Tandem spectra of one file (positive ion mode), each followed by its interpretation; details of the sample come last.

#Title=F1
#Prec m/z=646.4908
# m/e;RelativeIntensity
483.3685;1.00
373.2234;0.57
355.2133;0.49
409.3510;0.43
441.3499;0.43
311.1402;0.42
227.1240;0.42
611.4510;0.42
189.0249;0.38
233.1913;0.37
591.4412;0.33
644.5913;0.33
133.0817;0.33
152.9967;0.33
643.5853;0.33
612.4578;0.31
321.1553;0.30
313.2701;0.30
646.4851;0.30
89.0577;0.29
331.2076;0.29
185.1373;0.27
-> Neutral losses: H2O + NH3 to 611.4510. Ion formula probably C35H68NO9+. Another ion of the same compound would help confirm this. RT 8.0 min.

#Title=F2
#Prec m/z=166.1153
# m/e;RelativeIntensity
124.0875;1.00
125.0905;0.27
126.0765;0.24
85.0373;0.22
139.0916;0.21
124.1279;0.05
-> Ion formula probably C8H13N4+. The selected precursor is its M+1 isotope peak. RT 8.8 min.

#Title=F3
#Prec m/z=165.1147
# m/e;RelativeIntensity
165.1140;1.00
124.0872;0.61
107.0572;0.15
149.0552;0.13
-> Ion formula probably C8H13N4+. This scan alone may not settle the call. RT 8.1 min.

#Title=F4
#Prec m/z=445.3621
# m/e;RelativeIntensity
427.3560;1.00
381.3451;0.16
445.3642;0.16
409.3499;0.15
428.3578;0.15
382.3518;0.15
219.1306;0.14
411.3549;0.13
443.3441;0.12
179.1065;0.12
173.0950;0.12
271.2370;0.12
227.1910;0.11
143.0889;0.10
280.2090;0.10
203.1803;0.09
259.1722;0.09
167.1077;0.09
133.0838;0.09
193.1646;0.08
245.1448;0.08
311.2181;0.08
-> Neutral losses: CH2O2 + H2O to 381.3451. Fragments with one fitting formula: 167.1077 C10H15O2+. Tentative formulas, best first: C24H49N2O5+ 0.23. RT 8.2 min.

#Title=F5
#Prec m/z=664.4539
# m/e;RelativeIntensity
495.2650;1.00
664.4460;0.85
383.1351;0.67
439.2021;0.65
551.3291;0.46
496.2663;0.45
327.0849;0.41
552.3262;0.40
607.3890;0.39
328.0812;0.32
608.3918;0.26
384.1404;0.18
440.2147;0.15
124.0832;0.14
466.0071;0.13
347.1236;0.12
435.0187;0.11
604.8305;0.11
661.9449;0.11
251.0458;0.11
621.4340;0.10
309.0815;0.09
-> Neutral losses: C4H8 to 608.3918. Ion formula probably C42H64O4P+. The selected precursor is its M+1 isotope peak. RT 9.8 min.

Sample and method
Organism: Homo sapiens
Mass spectrometer: maXis
Preparation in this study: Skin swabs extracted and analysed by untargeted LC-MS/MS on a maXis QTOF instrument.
Clinical group: psoriasis
Material: skin swab
Dataset: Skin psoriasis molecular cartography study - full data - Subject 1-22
